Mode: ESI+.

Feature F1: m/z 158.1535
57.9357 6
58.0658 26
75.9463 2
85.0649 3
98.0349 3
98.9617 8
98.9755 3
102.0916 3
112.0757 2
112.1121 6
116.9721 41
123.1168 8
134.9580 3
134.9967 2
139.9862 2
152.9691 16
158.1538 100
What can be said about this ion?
The ion is C9H20NO+. RT = 310 s

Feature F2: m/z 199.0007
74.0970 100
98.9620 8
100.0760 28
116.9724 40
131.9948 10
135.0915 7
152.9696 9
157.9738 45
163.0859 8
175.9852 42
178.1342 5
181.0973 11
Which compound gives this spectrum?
Reads as inorganic or metal-containing ion. RT = 310 s

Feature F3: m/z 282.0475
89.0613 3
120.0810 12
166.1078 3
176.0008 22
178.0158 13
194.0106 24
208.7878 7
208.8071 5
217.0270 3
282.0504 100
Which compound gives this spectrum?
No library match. Formula: undetermined. RT = 317 s

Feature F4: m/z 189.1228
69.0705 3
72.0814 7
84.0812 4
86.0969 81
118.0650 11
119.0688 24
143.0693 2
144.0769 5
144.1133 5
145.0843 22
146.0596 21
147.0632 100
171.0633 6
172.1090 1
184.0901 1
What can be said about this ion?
Fragment formulas: 118.0650 C8H8N+, 86.0969 C5H12N+, 84.0812 C5H10N+, 72.0814 C4H10N+. The ion is C8H17N2O3+. RT = 337 s

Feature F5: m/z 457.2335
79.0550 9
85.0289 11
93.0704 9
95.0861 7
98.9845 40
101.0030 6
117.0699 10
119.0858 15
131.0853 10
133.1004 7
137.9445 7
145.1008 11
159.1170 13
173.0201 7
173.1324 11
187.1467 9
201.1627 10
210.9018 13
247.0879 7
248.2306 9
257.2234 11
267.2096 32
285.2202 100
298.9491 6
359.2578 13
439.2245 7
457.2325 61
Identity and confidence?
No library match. Formula: undetermined. Precursor loses H3PO4 to 359.2578. Low-mass fragments fit 159.1170 C12H15+, 145.1008 C11H13+, 119.0858 C9H11+. RT = 338 s

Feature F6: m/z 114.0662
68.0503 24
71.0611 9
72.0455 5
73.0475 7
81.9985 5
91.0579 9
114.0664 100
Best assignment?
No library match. Formula: undetermined. Precursor loses HNCO to 71.0611. Low-mass fragments fit 71.0611 C3H7N2+. RT = 344 s

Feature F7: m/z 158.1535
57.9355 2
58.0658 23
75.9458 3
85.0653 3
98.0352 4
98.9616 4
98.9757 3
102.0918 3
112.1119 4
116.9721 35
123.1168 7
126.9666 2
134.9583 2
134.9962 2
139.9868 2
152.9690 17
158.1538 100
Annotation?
The ion is C9H20NO+. RT = 349 s

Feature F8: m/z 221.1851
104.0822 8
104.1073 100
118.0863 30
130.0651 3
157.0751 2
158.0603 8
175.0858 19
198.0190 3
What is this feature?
Main product ions: 118.0863 C5H12NO2+, 104.1073 C5H14NO+. Best ion formula, uncertain: C10H25N2O3+. RT = 358 s

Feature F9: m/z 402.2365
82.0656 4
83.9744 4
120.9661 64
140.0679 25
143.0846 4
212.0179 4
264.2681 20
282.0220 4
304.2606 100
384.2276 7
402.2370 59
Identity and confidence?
Fragments: 384.2276 C18H36NNaO4P+, 304.2606 C18H35NNaO+, 140.0679 C5H11NNaO2+. Probably SPBP 18:1;O2, C18H38NO5P, as [M+Na]+. RT = 361 s

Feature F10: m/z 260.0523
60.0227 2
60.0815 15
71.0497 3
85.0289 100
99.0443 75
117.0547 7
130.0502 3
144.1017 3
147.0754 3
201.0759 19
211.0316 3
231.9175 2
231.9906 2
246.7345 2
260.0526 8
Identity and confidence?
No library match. Candidate ion formulas, none certain: C6H15NO8P+ (57% of fragment height); C8H15KNO6+ (61% of fragment height); C11H9F3NO3+ (57% of fragment height). Low-mass fragments fit 117.0547 C5H9O3+, 99.0443 C5H7O2+, 85.0289 C4H5O2+. RT = 371 s

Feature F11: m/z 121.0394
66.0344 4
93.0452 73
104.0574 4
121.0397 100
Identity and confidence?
Peaks explained: 93.0452 C5H5N2+, 66.0344 C4H4N+. Best ion formula, uncertain: C6H5N2O+. RT = 373 s

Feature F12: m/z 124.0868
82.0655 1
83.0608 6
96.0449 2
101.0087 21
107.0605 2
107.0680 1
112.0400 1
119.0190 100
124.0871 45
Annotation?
Best ion formula, uncertain: C6H10N3+. The call may need more than this one scan. Some main peaks are unassigned, so the spectrum may be mixed. RT = 380 s

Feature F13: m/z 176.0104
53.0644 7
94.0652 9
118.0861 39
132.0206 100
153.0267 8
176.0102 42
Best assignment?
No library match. Formula: undetermined. Precursor loses CO2 to 132.0206. RT = 380 s

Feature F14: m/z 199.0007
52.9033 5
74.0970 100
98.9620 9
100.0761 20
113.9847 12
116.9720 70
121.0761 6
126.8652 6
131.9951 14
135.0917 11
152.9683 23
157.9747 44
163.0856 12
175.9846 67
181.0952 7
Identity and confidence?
Reads as inorganic or metal-containing ion. RT = 384 s

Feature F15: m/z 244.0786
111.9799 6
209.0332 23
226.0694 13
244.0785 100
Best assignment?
Best ion formula, uncertain: C8H15NNaO6+. RT = 384 s

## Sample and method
Sample origin: Homo sapiens
Mass spectrometer: Q-Exactive HF
Time: after training
Treatment: after mindfulness training
Study: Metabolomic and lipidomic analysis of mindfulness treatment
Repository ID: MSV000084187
